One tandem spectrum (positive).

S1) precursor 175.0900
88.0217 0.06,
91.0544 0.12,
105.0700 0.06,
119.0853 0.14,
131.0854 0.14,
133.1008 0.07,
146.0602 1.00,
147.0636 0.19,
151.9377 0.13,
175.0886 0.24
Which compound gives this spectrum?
No annotation. RT 2.4 min.

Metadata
Source: Rattus norvegicus
Instrument: Q Exactive
Preparation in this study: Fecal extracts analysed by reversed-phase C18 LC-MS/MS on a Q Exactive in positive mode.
Sample: material: feces; treatment: control diet; setting: normal light-dark cycle
Data set: ONR Primary - Rat - fecal
